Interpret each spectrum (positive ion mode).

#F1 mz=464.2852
[430.2512,15]; [429.2484,53] [C22H37O8+ (H2O + NH3 lost)];
[412.2422,8]; [411.2367,14];
[372.6744,8]; [354.0053,6];
[324.8740,7]; [306.7394,7];
[289.9906,7]; [274.3229,7];
[259.1536,34] [C13H23O5+]; [245.1388,37] [C12H21O5+];
[241.1436,63] [C13H21O4+]; [228.1316,8];
[227.1278,52] [C12H19O4+]; [203.1285,25] [C10H19O4+];
[194.0898,6]; [193.0865,10] [C11H13O3+];
[189.1125,24] [C9H17O4+]; [185.1177,11] [C10H17O3+];
[179.1067,8] [C11H15O2+]; [175.9174,6];
[171.1023,14] [C9H15O3+]; [150.0632,13];
[149.0600,100] [C9H9O2+]; [149.0235,48] [C8H5O3+];
[139.1120,20] [C9H15O+]; [125.0963,34] [C8H13O+];
[121.1014,26] [C9H13+]; [115.8679,7];
[107.0855,13] [C8H11+]; [105.0337,11] [C7H5O+];
[99.0441,11] [C5H7O2+]; [97.1013,21] [C7H13+];
[89.0597,20] [C4H9O2+]; [81.0701,14] [C6H9+]
Assignment: Best ion formula, uncertain: C22H42NO9+. Retention time: 254 s.

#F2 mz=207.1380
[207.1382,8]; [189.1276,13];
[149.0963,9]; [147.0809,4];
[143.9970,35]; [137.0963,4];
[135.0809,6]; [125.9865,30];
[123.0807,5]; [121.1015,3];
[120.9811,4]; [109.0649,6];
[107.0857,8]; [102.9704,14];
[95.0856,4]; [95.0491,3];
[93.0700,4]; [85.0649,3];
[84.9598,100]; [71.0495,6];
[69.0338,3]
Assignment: Likely formula C13H18O2 ([M+H]+, ion C13H19O2+). Some main peaks are unassigned, so the spectrum may be mixed. Retention time: 251 s.

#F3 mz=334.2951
[334.2948,100] [C18H40NO4+ (precursor)]; [317.2091,3];
[286.2737,8] [C17H36NO2+ (CH4O2 lost)]; [263.9067,3];
[243.2509,6]; [242.2477,39] [C15H32NO+ (C3H8O3 lost)];
[233.2551,3]; [166.1077,3] [C6H16NO4+];
[165.0914,4]; [139.1074,3];
[137.0964,4] [C9H13O+]; [125.0961,3] [C8H13O+];
[123.0805,3] [C8H11O+]; [119.0854,4] [C9H11+];
[113.0597,4] [C6H9O2+]; [111.0805,5] [C7H11O+];
[111.0439,3] [C6H7O2+]; [109.1013,3] [C8H13+];
[109.0649,4] [C7H9O+]; [101.0597,7] [C5H9O2+];
[99.0806,3] [C6H11O+]; [99.0440,6] [C5H7O2+];
[97.1011,4] [C7H13+]; [97.0649,12] [C6H9O+];
[95.0854,8] [C7H11+]; [93.0701,4] [C7H9+];
[88.0757,5]; [86.0601,3];
[85.0651,4] [C5H9O+]; [81.0700,7] [C6H9+];
[80.0496,3]; [74.0603,4];
[71.0857,5] [C5H11+]; [69.0701,7] [C5H9+];
[58.0656,5]; [56.0499,3]
Assignment: Best ion formula, uncertain: C18H40NO4+. (p = 0.66). Retention time: 258 s.

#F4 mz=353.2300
[353.2299,100] [C18H34NaO5+ (precursor)]; [335.2191,2] [C18H32NaO4+ (H2O lost)];
[308.9000,2]; [301.1796,1];
[291.1964,1]; [285.1007,1];
[189.1122,3] [C9H17O4+]; [167.1066,17] [C10H15O2+];
[160.2056,1]; [149.0961,4] [C10H13O+];
[147.9127,1]; [139.1123,2] [C9H15O+];
[125.0964,3] [C8H13O+]; [121.1013,2] [C9H13+];
[109.1012,2] [C8H13+]; [109.0649,2] [C7H9O+];
[107.0857,11] [C8H11+]; [99.0803,1] [C6H11O+];
[99.0438,1] [C5H7O2+]; [97.0649,1] [C6H9O+];
[96.0130,1]; [95.0856,3] [C7H11+];
[93.0698,4] [C7H9+]; [91.0117,1];
[89.0599,1]; [83.8938,1];
[81.0699,1] [C6H9+]; [79.0543,1] [C6H7+];
[76.9806,1]; [65.8809,1];
[61.9433,1]; [57.0703,1] [C4H9+];
[56.0487,1]; [55.0547,1] [C4H7+]
Assignment: Likely formula C18H34O5 ([M+Na]+, ion C18H34NaO5+). This scan alone may not settle the call. (p = 0.75). Retention time: 261 s.

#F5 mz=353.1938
[353.1938,100] [C17H30NaO6+ (precursor)]; [338.6505,3];
[335.2190,9]; [301.1429,3];
[299.7357,3]; [289.1794,3];
[232.0631,3]; [192.7837,3];
[167.1067,11] [C10H15O2+]; [149.0960,5] [C10H13O+];
[143.9753,3]; [137.8405,3];
[125.0964,3] [C8H13O+]; [123.0804,5] [C8H11O+];
[111.0805,3] [C7H11O+]; [107.0854,9] [C8H11+];
[97.9452,3]; [97.0647,4] [C6H9O+];
[95.0853,3] [C7H11+]; [93.0698,5] [C7H9+];
[91.8882,5]; [90.9767,4];
[89.0596,4] [C4H9O2+]; [57.8920,2];
[57.0703,2] [C4H9+]
Assignment: Best ion formula, uncertain: C17H30NaO6+. This ion alone may not settle the call. (p = 0.73). Retention time: 263 s.

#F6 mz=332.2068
[279.2316,40]; [279.1954,50];
[269.2112,23]; [251.2006,29];
[242.2477,32]; [233.1900,22];
[155.1068,21] [C9H15O2+]; [153.0910,22] [C9H13O2+];
[150.0633,22]; [149.1328,20] [C11H17+];
[149.0962,18] [C10H13O+]; [149.0599,100] [C9H9O2+];
[147.1174,17] [C11H15+]; [143.1068,17] [C8H15O2+];
[139.1120,22] [C9H15O+]; [125.0962,27] [C8H13O+];
[123.1170,39] [C9H15+]; [121.1015,35] [C9H13+];
[119.0858,17] [C9H11+]; [113.0599,61] [C6H9O2+];
[111.0805,17] [C7H11O+]; [109.1014,47] [C8H13+];
[109.0651,18] [C7H9O+]; [107.0856,29] [C8H11+];
[99.0805,21] [C6H11O+]; [97.0648,35] [C6H9O+];
[95.0856,84] [C7H11+]; [93.0699,32] [C7H9+];
[85.1012,19] [C6H13+]; [83.0856,22] [C6H11+];
[81.0700,58] [C6H9+]; [79.0543,17] [C6H7+];
[71.0859,18] [C5H11+]; [69.0702,19] [C5H9+];
[67.0546,34] [C5H7+]; [57.0704,17] [C4H9+]
Assignment: Likely formula C16H26O6 ([M+NH4]+, ion C16H30NO6+). This scan alone may not settle the call. (p = 0.86). Retention time: 259 s.

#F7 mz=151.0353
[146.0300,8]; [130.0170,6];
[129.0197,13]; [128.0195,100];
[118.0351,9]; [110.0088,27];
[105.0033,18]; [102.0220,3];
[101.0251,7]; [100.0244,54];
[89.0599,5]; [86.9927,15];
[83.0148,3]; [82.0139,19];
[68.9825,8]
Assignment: Reads as magnesium adduct ion (MgC5H7N2O2+). (p = 0.79). Retention time: 262 s.

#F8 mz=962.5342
[392.3159,12] [C24H42NO3+]; [358.2821,24];
[357.2788,100] [C24H37O2+]; [340.2718,4];
[339.2683,15] [C24H35O+]; [321.2574,7] [C24H33+];
[275.2004,3]; [243.2105,5] [C18H27+];
[229.1953,3]; [215.1795,4] [C16H23+];
[195.1384,6] [C12H19O2+]; [189.1640,5] [C14H21+];
[175.1483,4] [C13H19+]; [161.1326,4] [C12H17+];
[149.1326,3]; [147.1171,4];
[135.1170,5] [C10H15+]; [81.0700,5] [C6H9+]
Assignment: Tentatively CC(CCC(=O)O)C1CCC2C3CCC4CC(OS(=O)(=O)O)CCC4(C)C3CC(O)C12C or a related isomer (C24H40O7S, [2M+NH4]+). This ion alone may not settle the call. (p = 0.63). Retention time: 259 s.

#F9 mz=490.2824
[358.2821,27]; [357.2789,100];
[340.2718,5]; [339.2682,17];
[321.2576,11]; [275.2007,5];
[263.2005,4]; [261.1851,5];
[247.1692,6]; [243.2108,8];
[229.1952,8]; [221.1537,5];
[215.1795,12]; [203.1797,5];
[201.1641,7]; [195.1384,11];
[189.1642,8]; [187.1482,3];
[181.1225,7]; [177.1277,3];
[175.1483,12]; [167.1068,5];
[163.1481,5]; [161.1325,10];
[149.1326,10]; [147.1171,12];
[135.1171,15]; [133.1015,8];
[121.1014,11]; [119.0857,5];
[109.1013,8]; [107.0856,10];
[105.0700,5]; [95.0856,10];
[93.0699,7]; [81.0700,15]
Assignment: The ion is C24H44NO7S+. Retention time: 256 s.

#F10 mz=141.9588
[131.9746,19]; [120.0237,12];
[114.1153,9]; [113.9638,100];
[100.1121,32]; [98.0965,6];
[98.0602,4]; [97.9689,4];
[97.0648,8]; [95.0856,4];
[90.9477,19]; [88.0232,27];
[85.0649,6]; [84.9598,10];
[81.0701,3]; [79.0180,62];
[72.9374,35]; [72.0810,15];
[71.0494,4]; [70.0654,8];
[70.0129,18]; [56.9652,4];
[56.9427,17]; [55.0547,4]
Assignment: Reads as iron adduct ion (FeC3H4NO2+). (p = 0.97). Retention time: 262 s.

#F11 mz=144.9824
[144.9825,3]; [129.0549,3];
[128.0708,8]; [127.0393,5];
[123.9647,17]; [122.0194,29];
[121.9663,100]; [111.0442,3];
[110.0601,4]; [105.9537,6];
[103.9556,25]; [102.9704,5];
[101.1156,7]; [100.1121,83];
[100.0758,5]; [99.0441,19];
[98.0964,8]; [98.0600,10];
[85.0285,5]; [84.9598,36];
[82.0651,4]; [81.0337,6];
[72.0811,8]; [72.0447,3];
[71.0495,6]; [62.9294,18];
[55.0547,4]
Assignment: Likely inorganic or metal-containing ion. This scan alone may not settle the call. (p = 0.78). Retention time: 252 s.

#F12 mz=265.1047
[265.1046,100] [C12H18NaO5+ (precursor)]; [247.1339,7];
[231.1370,4]; [228.1951,4];
[224.1647,6]; [206.1547,11];
[187.1125,7]; [177.0913,6] [C11H13O2+ (CH5NaO3 lost)];
[165.0909,4] [C10H13O2+]; [163.1480,4];
[159.1172,4]; [146.9721,3];
[136.0764,5]; [135.0808,13] [C9H11O+];
[123.0807,5] [C8H11O+]; [122.8599,3];
[121.1018,5] [C9H13+]; [119.0860,3] [C9H11+];
[112.0397,4]; [109.1013,5] [C8H13+];
[100.0758,4]; [99.0440,3] [C5H7O2+];
[97.0835,3]; [97.0653,3] [C6H9O+];
[95.0857,8] [C7H11+]; [93.0700,8] [C7H9+];
[81.0702,5] [C6H9+]; [63.9851,3];
[59.0497,7] [C3H7O+]; [57.0705,3] [C4H9+];
[55.0549,3] [C4H7+]
Assignment: Best ion formula, uncertain: C12H18NaO5+. (p = 0.53). Retention time: 260 s.
Structure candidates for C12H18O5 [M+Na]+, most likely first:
  6% diethyl 2-oxaspiro[3.3]heptane-6,6-dicarboxylate, CCOC(=O)C1(C(=O)OCC)CC2(COC2)C1
  4% CC(=O)OC1(OC(C)=O)CCCC2(C)OC21C
  90% other

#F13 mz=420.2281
[303.1697,4] [C17H23N2O3+]; [296.1472,23];
[295.1441,100] [C18H19N2O2+]; [291.1705,7] [C16H23N2O3+];
[180.1024,16] [C10H14NO2+]; [167.0900,5];
[166.0864,63] [C9H12NO2+]; [135.0806,4];
[130.0654,31] [C9H8N+]; [124.0759,3];
[107.0858,3]; [95.0855,4]
Assignment: Best ion formula, uncertain: C25H30N3O3+. (p = 0.61). Retention time: 251 s.

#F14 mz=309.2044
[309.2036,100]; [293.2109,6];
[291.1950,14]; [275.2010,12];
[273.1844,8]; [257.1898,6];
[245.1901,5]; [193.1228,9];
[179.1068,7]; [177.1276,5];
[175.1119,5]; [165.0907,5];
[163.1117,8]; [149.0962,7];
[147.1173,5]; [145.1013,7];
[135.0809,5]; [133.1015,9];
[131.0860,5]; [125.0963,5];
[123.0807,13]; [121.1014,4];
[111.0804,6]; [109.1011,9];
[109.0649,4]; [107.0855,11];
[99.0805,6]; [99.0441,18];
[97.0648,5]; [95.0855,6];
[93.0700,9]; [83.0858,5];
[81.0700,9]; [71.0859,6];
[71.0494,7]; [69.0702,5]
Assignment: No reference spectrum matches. No formula scored well. Losses from the precursor: H2O to 291.1950, 2 H2O to 273.1844. Low-mass fragments fit 163.1117 C11H15O+, 149.0962 C10H13O+, 145.1013 C11H13+, 133.1015 C10H13+, 125.0963 C8H13O+, 123.0807 C8H11O+, 121.1014 C9H13+, 111.0804 C7H11O+, 109.1011 C8H13+, 109.0649 C7H9O+, 107.0855 C8H11+, 99.0805 C6H11O+, 99.0441 C5H7O2+, 97.0648 C6H9O+, 95.0855 C7H11+, 93.0700 C7H9+, 83.0858 C6H11+, 81.0700 C6H9+, 71.0859 C5H11+, 71.0494 C4H7O+, 69.0702 C5H9+. Retention time: 256 s.

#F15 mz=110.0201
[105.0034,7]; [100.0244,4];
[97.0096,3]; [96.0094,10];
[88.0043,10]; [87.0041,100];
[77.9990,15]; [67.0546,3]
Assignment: Reads as magnesium adduct ion (MgC2H4N3O+). This scan alone may not settle the call. (p = 0.89). Retention time: 254 s.

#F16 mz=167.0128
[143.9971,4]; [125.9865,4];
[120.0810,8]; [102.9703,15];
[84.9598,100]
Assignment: Reads as calcium adduct ion (CaC5H7N2O2+). (p = 0.86). Retention time: 261 s.
